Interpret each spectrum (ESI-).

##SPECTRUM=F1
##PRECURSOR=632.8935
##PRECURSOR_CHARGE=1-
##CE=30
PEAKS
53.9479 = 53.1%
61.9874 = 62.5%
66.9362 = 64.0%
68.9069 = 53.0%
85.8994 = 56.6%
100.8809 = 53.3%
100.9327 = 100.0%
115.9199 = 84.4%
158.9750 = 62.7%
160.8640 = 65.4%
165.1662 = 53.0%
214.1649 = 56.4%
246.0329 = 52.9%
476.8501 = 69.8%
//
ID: Reads as inorganic or metal-containing ion. (p = 0.65). Elutes at 17.4 min.

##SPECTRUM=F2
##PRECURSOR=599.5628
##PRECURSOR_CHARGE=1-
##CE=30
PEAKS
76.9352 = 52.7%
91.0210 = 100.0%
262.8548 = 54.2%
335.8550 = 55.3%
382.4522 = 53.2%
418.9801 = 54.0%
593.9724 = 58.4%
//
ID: Reads as inorganic or metal-containing ion. (p = 0.65). Elutes at 17.5 min.

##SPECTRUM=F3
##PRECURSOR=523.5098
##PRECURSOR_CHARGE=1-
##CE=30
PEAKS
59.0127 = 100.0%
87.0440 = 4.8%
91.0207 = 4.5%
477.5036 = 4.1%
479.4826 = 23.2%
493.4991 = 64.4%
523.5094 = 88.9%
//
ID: The ion is C34H67O3-. Elutes at 17.5 min.

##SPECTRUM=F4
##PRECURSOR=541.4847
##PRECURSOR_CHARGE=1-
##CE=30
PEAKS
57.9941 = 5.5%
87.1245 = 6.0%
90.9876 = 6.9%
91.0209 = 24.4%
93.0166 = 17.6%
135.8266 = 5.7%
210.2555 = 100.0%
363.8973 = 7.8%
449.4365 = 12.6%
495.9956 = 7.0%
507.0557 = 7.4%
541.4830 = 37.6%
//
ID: The ion is C33H65O5-. This ion alone may not settle the call. Much of the strong signal is not assigned to this ion. Elutes at 17.5 min.

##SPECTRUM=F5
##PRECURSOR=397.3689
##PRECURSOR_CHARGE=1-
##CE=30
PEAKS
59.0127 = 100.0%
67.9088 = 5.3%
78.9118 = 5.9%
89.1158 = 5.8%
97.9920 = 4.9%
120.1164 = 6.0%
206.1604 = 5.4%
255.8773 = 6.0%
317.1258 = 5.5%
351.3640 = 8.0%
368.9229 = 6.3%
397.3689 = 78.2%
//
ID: Tentative composition C25H49O3-. Elutes at 17.5 min.

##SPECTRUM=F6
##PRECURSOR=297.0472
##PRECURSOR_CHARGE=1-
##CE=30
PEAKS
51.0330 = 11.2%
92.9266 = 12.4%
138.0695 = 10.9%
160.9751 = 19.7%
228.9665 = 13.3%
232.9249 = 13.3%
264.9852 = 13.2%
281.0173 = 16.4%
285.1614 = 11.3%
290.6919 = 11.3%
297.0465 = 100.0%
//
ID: Reads as inorganic or metal-containing ion. (p = 0.65) The spectrum may be mixed. Elutes at 17.5 min.

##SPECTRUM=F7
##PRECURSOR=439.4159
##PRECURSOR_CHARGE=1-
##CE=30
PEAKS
57.0501 = 2.5%
59.0127 = 44.1%
87.0440 = 9.0%
175.1333 = 2.8% (C9H19O3-)
228.9996 = 2.8%
393.4095 = 9.3% (C27H53O- (loss of CH2O2))
395.3891 = 40.7% (C26H51O2- (loss of C2H4O))
404.9267 = 2.9%
409.4051 = 32.6% (C27H53O2- (loss of CH2O))
439.4154 = 100.0% (C28H55O3- (precursor))
//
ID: The ion is C28H55O3-. (p = 0.99). Elutes at 17.5 min.

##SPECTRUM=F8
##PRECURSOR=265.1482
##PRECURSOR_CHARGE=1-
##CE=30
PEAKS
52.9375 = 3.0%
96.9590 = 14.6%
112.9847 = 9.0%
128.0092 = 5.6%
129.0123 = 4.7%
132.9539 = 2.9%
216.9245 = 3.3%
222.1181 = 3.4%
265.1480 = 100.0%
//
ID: Tentatively Dodecyl sulfate, CCCCCCCCCCCCOS(=O)(=O)O or a related isomer (C12H26O4S, [M-H]-). Elutes at 17.6 min.

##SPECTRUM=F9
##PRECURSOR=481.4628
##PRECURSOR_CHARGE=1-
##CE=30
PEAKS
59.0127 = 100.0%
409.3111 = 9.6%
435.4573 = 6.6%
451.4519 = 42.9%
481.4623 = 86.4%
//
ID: The ion is C31H61O3-. Elutes at 17.6 min.

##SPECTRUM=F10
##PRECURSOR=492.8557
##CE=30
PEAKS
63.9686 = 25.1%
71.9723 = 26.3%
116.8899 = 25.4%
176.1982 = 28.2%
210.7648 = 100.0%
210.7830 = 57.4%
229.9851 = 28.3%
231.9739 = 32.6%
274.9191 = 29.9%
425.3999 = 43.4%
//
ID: Reads as inorganic or metal-containing ion. (p = 0.65). Elutes at 17.6 min.

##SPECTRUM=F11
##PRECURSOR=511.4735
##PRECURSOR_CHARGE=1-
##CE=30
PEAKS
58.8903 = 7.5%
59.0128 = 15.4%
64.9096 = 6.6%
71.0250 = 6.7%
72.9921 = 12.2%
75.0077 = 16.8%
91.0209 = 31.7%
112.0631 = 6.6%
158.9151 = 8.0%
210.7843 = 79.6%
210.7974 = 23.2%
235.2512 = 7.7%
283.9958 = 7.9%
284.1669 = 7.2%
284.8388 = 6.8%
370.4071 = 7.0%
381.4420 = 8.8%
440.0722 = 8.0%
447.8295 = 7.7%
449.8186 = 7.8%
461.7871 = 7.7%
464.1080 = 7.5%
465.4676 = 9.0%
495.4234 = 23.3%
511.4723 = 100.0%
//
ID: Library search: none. No formula scored well. Mass differences fit CH2O2 to 465.4676. Elutes at 17.6 min.

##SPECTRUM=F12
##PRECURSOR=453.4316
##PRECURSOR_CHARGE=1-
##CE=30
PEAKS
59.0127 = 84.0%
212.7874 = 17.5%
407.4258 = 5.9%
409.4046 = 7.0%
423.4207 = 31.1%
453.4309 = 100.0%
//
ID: The ion is C29H57O3-. Elutes at 17.6 min.

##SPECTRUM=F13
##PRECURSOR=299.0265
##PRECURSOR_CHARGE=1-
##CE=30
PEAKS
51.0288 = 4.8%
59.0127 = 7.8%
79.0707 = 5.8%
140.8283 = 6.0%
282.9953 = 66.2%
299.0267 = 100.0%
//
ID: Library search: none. Formula candidates: C9H7N4O8-, score 0.09. Elutes at 17.7 min.

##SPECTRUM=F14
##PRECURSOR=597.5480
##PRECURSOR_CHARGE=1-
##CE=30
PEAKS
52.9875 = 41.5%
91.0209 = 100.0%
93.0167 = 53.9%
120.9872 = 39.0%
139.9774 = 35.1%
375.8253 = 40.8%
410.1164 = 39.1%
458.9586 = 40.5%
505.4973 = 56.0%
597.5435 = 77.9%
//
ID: Tentative composition C37H73O5-. This ion alone may not settle the call. Much of the strong signal is not assigned to this ion. Elutes at 17.7 min.

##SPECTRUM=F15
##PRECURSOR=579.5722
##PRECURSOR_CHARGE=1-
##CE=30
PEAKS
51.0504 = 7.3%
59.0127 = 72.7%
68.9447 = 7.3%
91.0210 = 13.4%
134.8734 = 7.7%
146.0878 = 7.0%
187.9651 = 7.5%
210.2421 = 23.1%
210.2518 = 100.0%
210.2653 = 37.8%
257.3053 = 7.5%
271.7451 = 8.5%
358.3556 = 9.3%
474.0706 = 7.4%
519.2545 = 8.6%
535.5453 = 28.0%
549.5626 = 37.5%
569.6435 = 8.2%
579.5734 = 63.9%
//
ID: Tentative composition C38H75O3-. Elutes at 17.7 min.

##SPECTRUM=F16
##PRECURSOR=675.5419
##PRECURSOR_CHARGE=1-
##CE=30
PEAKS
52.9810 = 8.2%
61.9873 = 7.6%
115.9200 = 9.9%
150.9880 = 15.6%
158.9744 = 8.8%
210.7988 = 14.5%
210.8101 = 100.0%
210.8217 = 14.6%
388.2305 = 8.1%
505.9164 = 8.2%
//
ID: Reads as inorganic or metal-containing ion. (p = 0.65). Elutes at 17.7 min.

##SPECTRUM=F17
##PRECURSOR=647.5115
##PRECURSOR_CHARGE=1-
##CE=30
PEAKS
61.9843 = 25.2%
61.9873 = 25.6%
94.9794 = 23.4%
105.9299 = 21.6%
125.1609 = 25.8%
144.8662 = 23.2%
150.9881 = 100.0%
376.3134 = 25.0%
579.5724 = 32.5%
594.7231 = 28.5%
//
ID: Reads as inorganic or metal-containing ion. (p = 0.65). Elutes at 17.7 min.

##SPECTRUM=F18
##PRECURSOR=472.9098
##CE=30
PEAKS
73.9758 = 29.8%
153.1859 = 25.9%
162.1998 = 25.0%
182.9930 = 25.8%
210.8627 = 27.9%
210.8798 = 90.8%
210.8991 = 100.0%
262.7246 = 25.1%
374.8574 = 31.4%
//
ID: Reads as inorganic or metal-containing ion. (p = 0.65) The spectrum may be mixed. Elutes at 17.7 min.

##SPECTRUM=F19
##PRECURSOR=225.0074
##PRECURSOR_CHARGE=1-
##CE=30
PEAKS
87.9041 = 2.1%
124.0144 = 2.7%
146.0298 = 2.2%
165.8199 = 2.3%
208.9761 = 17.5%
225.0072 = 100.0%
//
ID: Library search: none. Formula candidates: C9H6ClN2O3-, score 0.19. Elutes at 17.7 min.

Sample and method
Instrument: Thermo Q Exactive HF-X Orbitrap
Run type: pooled QC
Method: reversed phase C30, polarity switching
Run details: sample source: Plasma VLDL Fraction; chromatography: Reversed phase; Thermo Accucore C30 (150 x 2.1 mm, 2.6 µm); material: Blood (plasma); sec fraction: QC Pool
Data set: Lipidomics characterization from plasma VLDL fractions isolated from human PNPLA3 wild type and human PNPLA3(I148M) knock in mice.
